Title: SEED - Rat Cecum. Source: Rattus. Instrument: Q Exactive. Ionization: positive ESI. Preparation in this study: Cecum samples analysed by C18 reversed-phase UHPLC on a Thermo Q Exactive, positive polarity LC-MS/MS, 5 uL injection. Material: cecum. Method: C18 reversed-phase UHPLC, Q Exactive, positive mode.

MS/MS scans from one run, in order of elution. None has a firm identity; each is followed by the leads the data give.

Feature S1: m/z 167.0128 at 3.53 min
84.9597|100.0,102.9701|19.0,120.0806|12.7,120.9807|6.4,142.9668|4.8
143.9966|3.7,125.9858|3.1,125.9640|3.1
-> Reads as calcium adduct ion (CaC5H7N2O2+). Confidence 0.86.

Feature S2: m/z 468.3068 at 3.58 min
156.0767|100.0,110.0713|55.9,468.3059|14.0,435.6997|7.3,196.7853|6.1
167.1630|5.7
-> Best ion formula, uncertain: C24H42N3O6+. Class: Carboxylic acids and derivatives. Confidence 0.90.
Ranked candidates for C24H41N3O6 [M+H]+: CCCCCCCCC1OOC(CCCCCCCC(=O)NC(Cc2cnc[nH]2)C(=O)O)O1 (in silico): 10%; not listed: 90%

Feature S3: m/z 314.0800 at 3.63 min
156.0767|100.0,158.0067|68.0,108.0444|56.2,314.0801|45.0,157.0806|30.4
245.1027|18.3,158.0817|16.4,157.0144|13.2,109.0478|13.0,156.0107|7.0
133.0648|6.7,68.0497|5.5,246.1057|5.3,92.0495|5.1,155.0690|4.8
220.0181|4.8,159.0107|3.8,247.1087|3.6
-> By mass alone: 158.0817 C7H12NO3+, 156.0767 C6H10N3O2+, 108.0444 C6H6NO+, 92.0495 C6H6N+, 68.0497 C4H6N+. No formula scored well. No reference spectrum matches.

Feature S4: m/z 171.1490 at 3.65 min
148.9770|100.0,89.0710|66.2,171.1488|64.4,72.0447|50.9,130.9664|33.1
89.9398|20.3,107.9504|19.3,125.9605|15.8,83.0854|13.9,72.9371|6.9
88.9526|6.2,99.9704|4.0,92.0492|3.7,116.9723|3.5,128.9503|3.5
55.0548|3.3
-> Best ion formula, uncertain: C9H19N2O+.

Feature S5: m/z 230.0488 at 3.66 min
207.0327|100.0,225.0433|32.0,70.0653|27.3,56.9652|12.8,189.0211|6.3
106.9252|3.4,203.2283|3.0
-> Likely siloxane background ion. Confidence 0.95.

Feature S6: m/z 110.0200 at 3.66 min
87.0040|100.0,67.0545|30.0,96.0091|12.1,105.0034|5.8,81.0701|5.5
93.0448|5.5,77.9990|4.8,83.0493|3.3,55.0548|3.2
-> Reads as magnesium adduct ion (MgC2H4N3O+). A better scan would help confirm this. Confidence 0.90.

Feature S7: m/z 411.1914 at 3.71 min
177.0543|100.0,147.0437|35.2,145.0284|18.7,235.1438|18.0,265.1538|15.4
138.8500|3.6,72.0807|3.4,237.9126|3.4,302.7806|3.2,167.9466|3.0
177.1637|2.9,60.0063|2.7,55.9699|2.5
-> [M+H]+ of C23H26N2O5, probably COc1cc(C=CC(=O)NCCCCNC(=O)C=Cc2ccc(O)cc2)ccc1O. Class: Cinnamic acids and derivatives. Confidence 0.71.
Ranked candidates for C23H26N2O5 [M+H]+: COc1cc(C=CC(=O)NCCCCNC(=O)C=Cc2ccc(O)cc2)ccc1O: 71%; Coumaroyl feruloylputrescine, COc1cc(C=CC(=O)N(CCCCN)C(=O)C=Cc2ccc(O)cc2)ccc1O: 4%; not listed: 25%

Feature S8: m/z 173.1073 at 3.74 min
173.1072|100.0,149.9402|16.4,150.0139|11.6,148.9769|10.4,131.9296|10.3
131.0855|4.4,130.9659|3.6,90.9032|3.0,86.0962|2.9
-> Likely inorganic or metal-containing ion. A better scan would help confirm this. Confidence 0.78.

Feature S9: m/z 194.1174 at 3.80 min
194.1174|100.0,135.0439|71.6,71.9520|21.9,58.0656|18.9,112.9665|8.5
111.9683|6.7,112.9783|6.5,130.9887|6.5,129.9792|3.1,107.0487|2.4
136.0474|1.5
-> Neutral losses: C3H9N to 135.0439. Ion C11H16NO2+, likely [M]+ of C11H16NO2; structure open. Confidence 0.81.
Ranked candidates for C11H16NO2 [M]+: (4-carboxyphenyl)methyl-trimethylazanium, C[N+](C)(C)Cc1ccc(C(=O)O)cc1: 48%; (3-carboxyphenyl)methyl-trimethylazanium, C[N+](C)(C)Cc1cccc(C(=O)O)c1: 3%; not listed: 49%

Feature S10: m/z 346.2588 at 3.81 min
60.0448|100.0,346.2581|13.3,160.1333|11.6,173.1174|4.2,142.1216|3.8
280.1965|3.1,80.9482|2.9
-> Best ion formula, uncertain: C18H36NO5+. A better scan would help confirm this. Confidence 0.85.

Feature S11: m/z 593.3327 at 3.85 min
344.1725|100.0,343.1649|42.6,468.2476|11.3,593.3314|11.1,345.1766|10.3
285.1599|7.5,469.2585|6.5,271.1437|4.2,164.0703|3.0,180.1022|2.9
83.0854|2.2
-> Ion C33H45N4O6+, likely [M+H]+ of C33H44N4O6; structure open. Class: Tetrapyrroles and derivatives. Confidence 0.74.
Ranked candidates for C33H44N4O6 [M+H]+: CCC1=C(C)C(Cc2[nH]c(C=C3N=C(CC4NC(=O)C(C)C4CC)C(C)=C3CCC(=O)O)c(CCC(=O)O)c2C)NC1=O (in silico): 16%; not listed: 84%

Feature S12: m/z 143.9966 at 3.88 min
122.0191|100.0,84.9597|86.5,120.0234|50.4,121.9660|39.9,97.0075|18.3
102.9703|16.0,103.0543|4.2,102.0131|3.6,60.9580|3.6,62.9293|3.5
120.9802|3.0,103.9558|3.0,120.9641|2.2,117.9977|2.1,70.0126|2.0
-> Likely inorganic or metal-containing ion. A better scan would help confirm this. Confidence 0.78.

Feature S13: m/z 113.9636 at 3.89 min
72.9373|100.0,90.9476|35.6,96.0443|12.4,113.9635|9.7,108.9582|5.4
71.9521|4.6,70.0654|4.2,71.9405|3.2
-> Likely inorganic or metal-containing ion. Confidence 0.80.

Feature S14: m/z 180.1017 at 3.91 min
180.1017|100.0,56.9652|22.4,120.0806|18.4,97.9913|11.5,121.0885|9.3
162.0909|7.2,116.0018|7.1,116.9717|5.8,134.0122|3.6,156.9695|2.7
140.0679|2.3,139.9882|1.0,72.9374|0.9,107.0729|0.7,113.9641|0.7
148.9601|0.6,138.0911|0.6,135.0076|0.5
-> Neutral losses: H2O to 162.0909, C2H4O2 to 120.0806. Composition C10H14NO2+; not identified further.

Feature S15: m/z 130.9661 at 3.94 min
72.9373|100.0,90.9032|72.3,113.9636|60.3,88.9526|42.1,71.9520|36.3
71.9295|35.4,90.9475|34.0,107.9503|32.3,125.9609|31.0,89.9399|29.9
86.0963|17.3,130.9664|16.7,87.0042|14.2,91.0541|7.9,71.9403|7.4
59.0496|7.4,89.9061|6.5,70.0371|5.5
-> Likely inorganic or metal-containing ion. Confidence 0.80.

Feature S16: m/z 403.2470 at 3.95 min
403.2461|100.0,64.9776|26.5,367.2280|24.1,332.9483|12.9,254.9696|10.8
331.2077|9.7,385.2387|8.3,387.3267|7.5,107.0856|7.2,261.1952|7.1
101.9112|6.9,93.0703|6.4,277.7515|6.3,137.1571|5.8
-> Composition C24H35O5+; not identified further. A better scan would help confirm this.

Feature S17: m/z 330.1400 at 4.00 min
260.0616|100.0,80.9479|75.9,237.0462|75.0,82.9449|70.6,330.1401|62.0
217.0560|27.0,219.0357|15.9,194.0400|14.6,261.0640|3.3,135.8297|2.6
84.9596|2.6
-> Composition C12H20N5O6+; not identified further. This ion alone may not settle the call. Much of the strong signal is not assigned to this ion.

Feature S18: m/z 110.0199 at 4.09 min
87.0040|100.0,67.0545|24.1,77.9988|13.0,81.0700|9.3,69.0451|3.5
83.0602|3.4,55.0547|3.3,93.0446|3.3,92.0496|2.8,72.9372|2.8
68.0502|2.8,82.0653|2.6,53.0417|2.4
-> Reads as magnesium adduct ion (MgC2H4N3O+). A better scan would help confirm this. Confidence 0.90.

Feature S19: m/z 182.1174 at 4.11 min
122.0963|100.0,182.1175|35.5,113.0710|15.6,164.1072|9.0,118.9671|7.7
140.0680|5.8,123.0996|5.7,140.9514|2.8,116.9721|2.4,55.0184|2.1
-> Neutral losses: C2H4O2 to 122.0963. Ion C10H16NO2+, likely [M+H]+ of C10H15NO2; structure open. A better scan would help confirm this. Confidence 0.76.

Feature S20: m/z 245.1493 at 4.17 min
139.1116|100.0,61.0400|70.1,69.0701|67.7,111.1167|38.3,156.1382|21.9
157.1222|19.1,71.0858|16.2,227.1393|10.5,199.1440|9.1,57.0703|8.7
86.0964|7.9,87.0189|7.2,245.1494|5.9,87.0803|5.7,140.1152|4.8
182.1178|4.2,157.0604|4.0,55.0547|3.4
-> Neutral losses: H2O to 227.1393. Tentatively 2-(carbamoylcarbamoyl)-2-ethyl-3-methylhexanoic acid, CCCC(C)C(CC)(C(=O)O)C(=O)NC(N)=O (C11H20N2O4, [M+H]+). Class: Carboxylic acids and derivatives. Confidence 0.67.
Ranked candidates for C11H20N2O4 [M+H]+: 2-(carbamoylcarbamoyl)-2-ethyl-3-methylhexanoic acid, CCCC(C)C(CC)(C(=O)O)C(=O)NC(N)=O: 67%; not listed: 33%

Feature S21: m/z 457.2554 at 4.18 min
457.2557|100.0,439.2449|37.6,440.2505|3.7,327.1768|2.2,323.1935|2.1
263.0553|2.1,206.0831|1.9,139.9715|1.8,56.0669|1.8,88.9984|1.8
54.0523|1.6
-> Neutral losses: H2O to 439.2449. Best ion formula, uncertain: C25H38NaO6+. Confidence 0.78.

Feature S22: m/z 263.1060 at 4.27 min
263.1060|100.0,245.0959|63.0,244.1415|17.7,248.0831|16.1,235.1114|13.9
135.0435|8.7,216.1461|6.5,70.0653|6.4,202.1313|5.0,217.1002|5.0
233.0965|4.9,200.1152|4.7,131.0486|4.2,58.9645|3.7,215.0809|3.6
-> Neutral losses: H2O to 245.0959, CO to 235.1114. By mass alone: 70.0653 C4H8N+. Ranked ion formulas (unconfirmed): C10H19N2O4S+ (70% of fragment height). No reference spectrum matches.

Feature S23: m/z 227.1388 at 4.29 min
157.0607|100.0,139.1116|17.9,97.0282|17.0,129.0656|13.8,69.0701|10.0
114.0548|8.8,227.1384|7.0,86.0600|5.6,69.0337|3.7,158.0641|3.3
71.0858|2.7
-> [M+H]+ of C11H18N2O3, probably pentobarbital, CCCC(C)C1(CC)C(=O)NC(=O)NC1=O. Confidence 0.83.
Ranked candidates for C11H18N2O3 [M+H]+: pentobarbital, CCCC(C)C1(CC)C(=O)NC(=O)NC1=O: 83%; 5-ethyl-5-pentan-3-yl-1,3-diazinane-2,4,6-trione, CCC(CC)C1(CC)C(=O)NC(=O)NC1=O: 4%; Amobarbital, CCC1(CCC(C)C)C(=O)N=C(O)NC1=O: 3%; not listed: 10%

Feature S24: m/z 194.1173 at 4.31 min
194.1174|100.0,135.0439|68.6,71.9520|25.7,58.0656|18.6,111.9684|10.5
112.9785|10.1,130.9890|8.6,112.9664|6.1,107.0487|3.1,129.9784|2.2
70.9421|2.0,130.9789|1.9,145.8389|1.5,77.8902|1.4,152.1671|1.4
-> Neutral losses: C3H9N to 135.0439. Ion C11H16NO2+, likely [M]+ of C11H16NO2; structure open. Confidence 0.81.
Ranked candidates for C11H16NO2 [M]+: (4-carboxyphenyl)methyl-trimethylazanium, C[N+](C)(C)Cc1ccc(C(=O)O)cc1: 48%; (3-carboxyphenyl)methyl-trimethylazanium, C[N+](C)(C)Cc1cccc(C(=O)O)c1: 3%; not listed: 49%

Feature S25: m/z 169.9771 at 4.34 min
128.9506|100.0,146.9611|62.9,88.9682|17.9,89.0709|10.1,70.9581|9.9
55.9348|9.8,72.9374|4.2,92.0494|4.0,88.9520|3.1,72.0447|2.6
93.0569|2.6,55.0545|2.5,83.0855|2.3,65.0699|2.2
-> Likely inorganic or metal-containing ion. Confidence 0.80.
